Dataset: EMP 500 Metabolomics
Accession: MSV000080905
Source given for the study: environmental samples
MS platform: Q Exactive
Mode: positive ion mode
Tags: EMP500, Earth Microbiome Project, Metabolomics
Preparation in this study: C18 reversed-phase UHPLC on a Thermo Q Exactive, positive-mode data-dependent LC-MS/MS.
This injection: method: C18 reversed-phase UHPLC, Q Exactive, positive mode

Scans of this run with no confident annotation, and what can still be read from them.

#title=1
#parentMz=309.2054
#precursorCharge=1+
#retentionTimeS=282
137.0599, 100 <C8H9O2+>
277.1796, 60 <C17H25O3+>
111.0441, 15 <C6H7O2+>
231.1746, 13 <C16H23O+>
249.1850, 13 <C16H25O2+>
203.1797, 8 <C15H23+>
295.1903, 7 <C17H27O4+>
81.0701, 7 <C6H9+>
161.0963, 6 <C11H13O+>
278.1829, 6
147.1169, 5 <C11H15+>
175.1120, 5 <C12H15O+>
135.1169, 5 <C10H15+>
125.0598, 4
149.0963, 4
213.1640, 4
95.0856, 3
163.1119, 3
138.0631, 3
109.0649, 3
165.0911, 3
221.1903, 3
Annotation: Ion C18H29O4+, likely [M+H]+ of C18H28O4; structure open. Confidence 0.80.

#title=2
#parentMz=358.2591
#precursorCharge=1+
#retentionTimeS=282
277.1797, 100 <C17H25O3+>
137.0598, 51 <C8H9O2+>
295.1899, 13 <C17H27O4+>
249.1849, 10 <C16H25O2+>
231.1746, 9 <C16H23O+>
278.1830, 9
111.0441, 8 <C6H7O2+>
203.1797, 6
309.2054, 5 <C18H29O4+>
147.1170, 4
161.0963, 3
81.0701, 3
135.1170, 3
175.1121, 3
213.1640, 3
149.0963, 2
221.1902, 2
125.0598, 2
95.0857, 2
163.1121, 2
Annotation: Tentatively COC(=O)CCCCCCCCCCC1(OC)OC(=O)C(C)=C1C or a related isomer (C19H32O5, [M+NH4]+). Confidence 0.50.
Possible structures for C19H32O5 [M+NH4]+ (probability): COC(=O)CCCCCCCCCCC1(OC)OC(=O)C(C)=C1C 46%; COC1(OC)CC(=O)C(CCCCCCCCCCO)=C(C)C1=O 4%; not listed 50%

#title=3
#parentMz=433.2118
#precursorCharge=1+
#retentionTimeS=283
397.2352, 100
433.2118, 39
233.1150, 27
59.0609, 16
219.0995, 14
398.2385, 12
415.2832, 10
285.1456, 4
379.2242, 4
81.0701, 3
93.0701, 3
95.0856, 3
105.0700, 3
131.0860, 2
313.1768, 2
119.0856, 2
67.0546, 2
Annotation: Losses from the precursor: HCl to 397.2352. By mass alone: 59.0609 C2H7N2+.

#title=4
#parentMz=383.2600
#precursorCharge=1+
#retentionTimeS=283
109.1013, 100 <C8H13+>
221.1539, 94 <C14H21O2+>
165.0912, 66 <C10H13O2+>
93.0700, 66 <C7H9+>
157.1014, 56 <C12H13+>
105.0700, 54 <C8H9+>
121.1013, 49
119.0857, 49 <C9H11+>
145.1014, 48
107.0856, 47 <C8H11+>
95.0856, 46 <C7H11+>
151.0755, 43 <C9H11O2+>
383.2592, 43 <C25H35O3+ precursor>
203.1434, 41 <C14H19O+>
81.0701, 38 <C6H9+>
133.1013, 34
147.0806, 33 <C10H11O+>
161.0962, 30 <C11H13O+>
131.0857, 29
143.0857, 27 <C11H11+>
123.0805, 26 <C8H11O+>
135.0805, 25 <C9H11O+>
Annotation: Ion C25H35O3+, likely [M+H]+ of C25H34O3; structure open. Confidence 0.74.
Possible structures for C25H34O3 [M+H]+ (probability): 5,6-epoxy-3-hydroxy-5,6-dihydro-12'-apo-beta-caroten-12'-al, CC(C=O)=CC=CC=C(C)C=CC=C(C)C=CC12OC1(C)CC(O)CC2(C)C 25%; CC(C=O)=CC=CC=C(C)C=CC=C(C)C=C=C1C(C)(C)CC(O)CC1(C)O 4%; CC(C=CC=C(C)C=CC1=C(C)C(=O)C(O)CC1(C)C)=CC=CC=C(C)CO (in silico) 3%; not listed 68%

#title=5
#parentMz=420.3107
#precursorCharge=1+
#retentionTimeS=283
369.2404, 100
370.2439, 58
105.0700, 35 <C8H9+>
387.2499, 32
401.2665, 28
81.0700, 27 <C6H9+>
93.0701, 24 <C7H9+>
133.1011, 24
119.0857, 24 <C9H11+>
117.0701, 24 <C9H9+>
91.0543, 23 <C7H7+>
79.0545, 22 <C6H7+>
107.0860, 21 <C8H11+>
385.2341, 21
388.2543, 19
349.2384, 19 <C21H33O4+>
95.0856, 19 <C7H11+>
131.0852, 19
121.1012, 18
402.2697, 17
69.0703, 17 <C5H9+>
195.1373, 15 <C12H19O2+>
Annotation: Ion C25H42NO4+, likely [M+NH4]+ of C25H38O4; structure open. Confidence 0.91.

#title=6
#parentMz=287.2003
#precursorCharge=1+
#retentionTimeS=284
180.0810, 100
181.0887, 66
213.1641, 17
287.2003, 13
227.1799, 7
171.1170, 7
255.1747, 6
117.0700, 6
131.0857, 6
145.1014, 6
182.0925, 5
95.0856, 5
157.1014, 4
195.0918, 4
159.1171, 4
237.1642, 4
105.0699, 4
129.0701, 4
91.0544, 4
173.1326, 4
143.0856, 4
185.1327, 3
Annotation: Ion formula probably C19H27O2+. This scan alone may not settle the call. Some main peaks are unassigned, so the spectrum may be mixed.

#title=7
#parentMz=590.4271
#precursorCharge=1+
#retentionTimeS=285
89.0598, 100
133.0860, 62
71.0859, 38 <C5H11+>
291.2316, 32 <C19H31O2+>
121.0649, 25 <C8H9O+>
247.2057, 24 <C17H27O+>
85.1013, 20 <C6H13+>
177.1126, 19
57.0704, 16 <C4H9+>
165.0913, 16 <C10H13O2+>
87.0442, 14 <C4H7O2+>
147.0807, 11 <C10H11O+>
573.4004, 7 <C31H57O9+>
209.1173, 7 <C12H17O3+>
93.0700, 6 <C7H9+>
447.2600, 6 <C22H39O9+>
149.0963, 6 <C10H13O+>
131.0705, 6 <C6H11O3+>
447.3477, 5 <C28H47O4+>
335.2586, 4
105.0700, 4
191.1068, 4
Annotation: Tentatively CCCCCCCCCc1ccc(OCCOCCOCCOCCOCCOCCOCCOCCO)cc1 or a related isomer (C31H56O9, [M+NH4]+). Confidence 0.52.
Possible structures for C31H56O9 [M+NH4]+ (probability): CCCCCCCCCc1ccc(OCCOCCOCCOCCOCCOCCOCCOCCO)cc1 30%; CCCCCCC(C)(C)c1ccc(OCCOCCOCCOCCOCCOCCOCCOCCO)cc1 20%; not listed 50%

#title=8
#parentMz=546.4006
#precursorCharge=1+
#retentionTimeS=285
89.0598, 100
133.0861, 68
71.0859, 38 <C5H11+>
121.0649, 35 <C8H9O+>
291.2315, 27 <C19H31O2+>
85.1013, 24 <C6H13+>
165.0912, 23 <C10H13O2+>
247.2058, 23 <C17H27O+>
177.1124, 17
57.0704, 17 <C4H9+>
403.2331, 14 <C20H35O8+>
147.0805, 12 <C10H11O+>
209.1172, 12 <C12H17O3+>
529.3753, 10 <C29H53O8+>
87.0442, 10 <C4H7O2+>
335.2580, 7
93.0699, 6 <C7H9+>
163.1119, 5 <C11H15O+>
149.0961, 5 <C10H13O+>
447.3471, 4 <C28H47O4+>
91.0542, 4
105.0701, 4
Annotation: Tentatively CCCCCCCCCc1ccc(OCCOCCOCCOCCOCCOCCOCCO)cc1 or a related isomer (C29H52O8, [M+NH4]+). Class: Benzene and substituted derivatives. Confidence 0.52.
Possible structures for C29H52O8 [M+NH4]+ (probability): CCCCCCCCCc1ccc(OCCOCCOCCOCCOCCOCCOCCO)cc1 22%; CCCCCCC(C)(C)c1ccc(OCCOCCOCCOCCOCCOCCOCCO)cc1 18%; not listed 60%

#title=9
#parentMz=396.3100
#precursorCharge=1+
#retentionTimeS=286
137.0599, 100 <C8H9O2+>
362.2809, 46 <C23H38O3+•>
179.1432, 29 <C12H19O+>
361.2743, 29 <C23H37O3+>
81.0701, 27 <C6H9+>
69.0703, 23 <C5H9+>
177.1277, 23 <C12H17O+>
179.1070, 22 <C11H15O2+>
71.0859, 20 <C5H11+>
363.2855, 19
133.1013, 18
123.0805, 17 <C8H11O+>
99.0805, 17 <C6H11O+>
205.1590, 17 <C14H21O+>
93.0700, 17 <C7H9+>
131.0858, 17
107.0856, 16 <C8H11+>
105.0700, 15 <C8H9+>
95.0856, 15 <C7H11+>
135.0805, 15 <C9H11O+>
138.0632, 15
91.0543, 15 <C7H7+>
Annotation: Ion C23H42NO4+, likely [M+NH4]+ of C23H38O4; structure open. Confidence 0.77.

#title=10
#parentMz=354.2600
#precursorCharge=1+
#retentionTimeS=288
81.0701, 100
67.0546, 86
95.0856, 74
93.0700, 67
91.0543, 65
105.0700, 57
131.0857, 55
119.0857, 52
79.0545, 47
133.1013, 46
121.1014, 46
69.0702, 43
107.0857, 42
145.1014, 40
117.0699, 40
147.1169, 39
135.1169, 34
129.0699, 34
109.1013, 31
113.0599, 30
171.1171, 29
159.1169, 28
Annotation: By mass alone: 147.1169 C11H15+, 135.1169 C10H15+, 129.0699 C10H9+, 119.0857 C9H11+, 117.0699 C9H9+, 109.1013 C8H13+, 107.0857 C8H11+, 105.0700 C8H9+, 95.0856 C7H11+, 93.0700 C7H9+, 91.0543 C7H7+, 81.0701 C6H9+, 79.0545 C6H7+, 69.0702 C5H9+, 67.0546 C5H7+. Possible markers: 91.0543 (benzyl or tropylium).

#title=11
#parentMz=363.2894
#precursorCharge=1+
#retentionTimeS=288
331.2632, 100 <C22H35O2+>
303.2679, 31 <C21H35O+>
57.0704, 25 <C4H9+>
85.0649, 19 <C5H9O+>
363.2902, 16 <C23H39O3+ precursor>
95.0856, 11 <C7H11+>
332.2668, 11
81.0701, 9 <C6H9+>
235.2058, 9 <C16H27O+>
119.0857, 9 <C9H11+>
107.0857, 8 <C8H11+>
123.0806, 7 <C8H11O+>
93.0700, 7 <C7H9+>
69.0702, 7 <C5H9+>
75.0443, 6 <C3H7O2+>
135.1169, 6 <C10H15+>
121.1013, 6
133.1013, 6
191.1432, 6 <C13H19O+>
161.1326, 5 <C12H17+>
165.1277, 5 <C11H17O+>
57.0340, 5 <C3H5O+>
Annotation: Ion formula probably C23H39O3+. Confidence 0.63.

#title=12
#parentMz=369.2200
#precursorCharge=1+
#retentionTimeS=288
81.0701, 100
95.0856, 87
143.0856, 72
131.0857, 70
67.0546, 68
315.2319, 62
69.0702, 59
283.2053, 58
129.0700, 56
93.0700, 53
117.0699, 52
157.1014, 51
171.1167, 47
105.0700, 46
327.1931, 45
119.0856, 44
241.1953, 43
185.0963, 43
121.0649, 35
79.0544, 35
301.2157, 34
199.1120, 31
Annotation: By mass alone: 171.1167 C13H15+, 157.1014 C12H13+, 143.0856 C11H11+, 129.0700 C10H9+, 119.0856 C9H11+, 117.0699 C9H9+, 105.0700 C8H9+, 95.0856 C7H11+, 93.0700 C7H9+, 81.0701 C6H9+, 79.0544 C6H7+, 69.0702 C5H9+, 67.0546 C5H7+. Candidate ion formulas, none certain: C27H29O+ (score 0.15, explains 90%).

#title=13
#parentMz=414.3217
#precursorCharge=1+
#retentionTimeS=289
133.0861, 100
85.0286, 96 <C4H5O2+>
55.0548, 93 <C4H7+>
73.0651, 93 <C4H9O+>
69.0703, 74 <C5H9+>
271.1542, 60 <C14H23O5+>
81.0701, 49 <C6H9+>
121.0649, 49 <C8H9O+>
95.0856, 46 <C7H11+>
71.0859, 43 <C5H11+>
89.0599, 42
83.0494, 40 <C5H7O+>
171.1382, 36 <C10H19O2+>
165.0914, 36 <C10H13O2+>
67.0546, 35 <C5H7+>
57.0704, 32 <C4H9+>
107.0856, 31 <C8H11+>
93.0700, 31 <C7H9+>
133.1012, 30
109.1013, 29 <C8H13+>
91.0543, 26 <C7H7+>
119.0858, 25 <C9H11+>
Annotation: [M+NH4]+ of C23H40O5; probably Radiclonic acid, CCC(C)CC(C)CC(CO)CC(C)C=C(C)C=C(CC(C)C(=O)O)C(=O)O or a near isomer. Confidence 0.76.
Possible structures for C23H40O5 [M+NH4]+ (probability): Radiclonic acid, CCC(C)CC(C)CC(CO)CC(C)C=C(C)C=C(CC(C)C(=O)O)C(=O)O 76%; CCC=C(C)CC(C)C(=O)C(C)C1(O)OC(C(C)C(=O)CC)C(C)C(O)C1C 7%; not listed 17%

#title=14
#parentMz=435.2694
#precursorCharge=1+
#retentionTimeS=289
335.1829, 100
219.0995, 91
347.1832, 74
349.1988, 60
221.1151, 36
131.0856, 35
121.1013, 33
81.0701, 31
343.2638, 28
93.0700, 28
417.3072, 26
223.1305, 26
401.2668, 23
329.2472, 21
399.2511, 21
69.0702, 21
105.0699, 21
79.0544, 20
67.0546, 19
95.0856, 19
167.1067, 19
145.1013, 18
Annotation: By mass alone: 105.0699 C8H9+, 95.0856 C7H11+, 93.0700 C7H9+, 81.0701 C6H9+, 79.0544 C6H7+, 69.0702 C5H9+, 67.0546 C5H7+. Candidate ion formulas, none certain: C23H40NaO6+ (score 0.08, explains 96%).

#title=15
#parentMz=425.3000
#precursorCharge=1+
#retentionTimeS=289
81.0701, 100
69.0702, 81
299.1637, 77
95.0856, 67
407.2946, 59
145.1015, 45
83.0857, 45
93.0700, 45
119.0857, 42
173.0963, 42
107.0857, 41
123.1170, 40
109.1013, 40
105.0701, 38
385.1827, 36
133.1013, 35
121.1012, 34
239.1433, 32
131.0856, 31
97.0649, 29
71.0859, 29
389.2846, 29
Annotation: By mass alone: 123.1170 C9H15+, 119.0857 C9H11+, 109.1013 C8H13+, 107.0857 C8H11+, 105.0701 C8H9+, 95.0856 C7H11+, 93.0700 C7H9+, 83.0857 C6H11+, 81.0701 C6H9+, 71.0859 C5H11+, 69.0702 C5H9+. Candidate ion formulas, none certain: C23H41N2O5+ (score 0.19, explains 79%); C21H46O6P+ (score 0.12, explains 91%). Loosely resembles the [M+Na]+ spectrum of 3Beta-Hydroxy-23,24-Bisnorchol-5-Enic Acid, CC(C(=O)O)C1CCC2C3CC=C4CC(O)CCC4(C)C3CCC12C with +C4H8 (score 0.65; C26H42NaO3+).

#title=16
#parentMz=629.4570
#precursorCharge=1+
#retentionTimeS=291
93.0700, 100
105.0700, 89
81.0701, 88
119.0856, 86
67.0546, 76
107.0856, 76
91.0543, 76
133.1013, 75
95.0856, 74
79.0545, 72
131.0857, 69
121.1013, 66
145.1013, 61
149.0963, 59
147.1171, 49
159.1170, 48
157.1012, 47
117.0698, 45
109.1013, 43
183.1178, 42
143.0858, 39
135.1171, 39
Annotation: By mass alone: 159.1170 C12H15+, 157.1012 C12H13+, 147.1171 C11H15+, 143.0858 C11H11+, 135.1171 C10H15+, 119.0856 C9H11+, 117.0698 C9H9+, 109.1013 C8H13+, 107.0856 C8H11+, 105.0700 C8H9+, 95.0856 C7H11+, 93.0700 C7H9+, 91.0543 C7H7+, 81.0701 C6H9+, 79.0545 C6H7+, 67.0546 C5H7+. Possible markers: 91.0543 (benzyl or tropylium). Candidate ion formulas, none certain: C42H61O4+ (score 0.50, explains 100%).

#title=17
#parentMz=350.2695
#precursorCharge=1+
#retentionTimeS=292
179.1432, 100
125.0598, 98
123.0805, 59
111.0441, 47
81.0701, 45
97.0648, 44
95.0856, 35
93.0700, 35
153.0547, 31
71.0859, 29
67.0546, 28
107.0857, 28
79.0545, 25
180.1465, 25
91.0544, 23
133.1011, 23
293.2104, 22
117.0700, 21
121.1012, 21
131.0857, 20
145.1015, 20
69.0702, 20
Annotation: Candidate ion formulas, none certain: C21H36NO3+ (score 0.85, explains 96%). The first would be C21H35NO3 as [M+H]+. Assuming C21H36NO3+: fragments: 293.2104 C18H29O3+, 179.1432 C12H19O+, 153.0547 C8H9O3+, 125.0598 C7H9O2+, 123.0805 C8H11O+, 117.0700 C9H9+, 111.0441 C6H7O2+, 107.0857 C8H11+, 97.0648 C6H9O+, 95.0856 C7H11+, 93.0700 C7H9+, 91.0544 C7H7+, 81.0701 C6H9+, 79.0545 C6H7+, 71.0859 C5H11+, 69.0702 C5H9+, 67.0546 C5H7+.

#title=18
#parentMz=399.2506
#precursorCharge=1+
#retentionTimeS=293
399.2513, 100 <C23H36NaO4+ precursor>
69.0702, 22 <C5H9+>
101.0962, 17 <C6H13O+>
102.0995, 7
70.0736, 5
95.0856, 5 <C7H11+>
81.0701, 5 <C6H9+>
180.1467, 5
181.1226, 4 <C11H17O2+>
179.1435, 3 <C12H19O+>
67.0546, 3 <C5H7+>
131.0857, 3
93.0700, 3 <C7H9+>
85.0284, 3 <C4H5O2+>
123.0806, 3 <C8H11O+>
247.1303, 3 <C13H20NaO3+>
105.0700, 3 <C8H9+>
121.1013, 3
107.0855, 3 <C8H11+>
308.2302, 3
348.2622, 3
109.1013, 2 <C8H13+>
Annotation: Ion formula probably C23H36NaO4+. Confidence 0.68.

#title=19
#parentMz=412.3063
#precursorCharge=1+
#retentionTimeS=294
138.0914, 100 <C8H12NO+>
69.0702, 65 <C5H9+>
101.0962, 51 <C6H13O+>
81.0701, 30 <C6H9+>
95.0856, 22 <C7H11+>
147.1169, 21 <C11H15+>
165.1277, 18 <C11H17O+>
126.0914, 18 <C7H12NO+>
94.0652, 17 <C6H8N+>
394.3335, 16
156.1021, 16 <C8H14NO2+>
107.0856, 15 <C8H11+>
347.2583, 15 <C22H35O3+>
71.0859, 14 <C5H11+>
93.0700, 14 <C7H9+>
375.2509, 13
183.1383, 13 <C11H19O2+>
67.0546, 13 <C5H7+>
197.1536, 12 <C12H21O2+>
99.0804, 12 <C6H11O+>
119.0856, 11 <C9H11+>
121.1013, 11
Annotation: Ion formula probably C23H42NO5+. This scan alone may not settle the call. Confidence 0.74.

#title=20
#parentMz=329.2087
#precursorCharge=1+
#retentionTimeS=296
329.2094, 100 <C19H30NaO3+ precursor>
131.0857, 12
117.0699, 9 <C9H9+>
69.0702, 8 <C5H9+>
93.0699, 8 <C7H9+>
145.1012, 8
81.0701, 8 <C6H9+>
79.0545, 7 <C6H7+>
91.0543, 6 <C7H7+>
105.0700, 6 <C8H9+>
67.0546, 6 <C5H7+>
107.0493, 6 <C7H7O+>
95.0856, 6 <C7H11+>
119.0856, 6 <C9H11+>
97.1012, 6 <C7H13+>
83.0856, 5 <C6H11+>
121.1012, 5
191.1433, 5 <C13H19O+>
107.0857, 5 <C8H11+>
55.0548, 5 <C4H7+>
133.1012, 5
173.1327, 5 <C13H17+>
Annotation: Ion C19H30NaO3+, likely [M+Na]+ of C19H30O3; structure open. Confidence 0.70.
Possible structures for C19H30O3 [M+Na]+ (probability): CC12CC(O)C3C(CCC4CC(O)CCC43C)C1CCC2=O 11%; 3beta,7alpha-dihydroxy-5alpha-androstan-17-one, CC12CCC3C(C(O)CC4CC(O)CCC43C)C1CCC2=O 11%; not listed 78%

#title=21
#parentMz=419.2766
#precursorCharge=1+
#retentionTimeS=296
419.2769, 100 <C25H39O5+ precursor>
401.2664, 53
81.0700, 9 <C6H9+>
91.0542, 9 <C7H7+>
105.0701, 8 <C8H9+>
93.0701, 8 <C7H9+>
95.0856, 8 <C7H11+>
402.2698, 7
383.2556, 7
119.0855, 7 <C9H11+>
67.0545, 6 <C5H7+>
131.0857, 6
145.1013, 6
117.0697, 6 <C9H9+>
107.0856, 6 <C8H11+>
79.0544, 5 <C6H7+>
71.0857, 5 <C5H11+>
133.1010, 5
147.1168, 5 <C11H15+>
121.1010, 5
69.0701, 5 <C5H9+>
223.1306, 5
Annotation: Ion formula C25H39O5+; adduct and structure open. Confidence 0.98.

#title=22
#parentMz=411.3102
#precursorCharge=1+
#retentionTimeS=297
101.0962, 100 <C6H13O+>
69.0702, 95 <C5H9+>
347.2585, 19 <C22H35O3+>
81.0700, 12 <C6H9+>
147.1170, 11 <C11H15+>
179.1431, 11 <C12H19O+>
165.1275, 10 <C11H17O+>
307.2263, 10 <C19H31O3+>
123.0805, 9 <C8H11O+>
95.0856, 8 <C7H11+>
379.2848, 8 <C23H39O4+>
197.1535, 7 <C12H21O2+>
107.0856, 6 <C8H11+>
329.2477, 6 <C22H33O2+>
121.1012, 5
319.2629, 5 <C21H35O2+>
361.2737, 5 <C23H37O3+>
133.1013, 5
67.0546, 5 <C5H7+>
333.2794, 5 <C22H37O2+>
71.0494, 5 <C4H7O+>
105.0700, 4 <C8H9+>
Annotation: Ion formula probably C24H43O5+. Confidence 0.89.
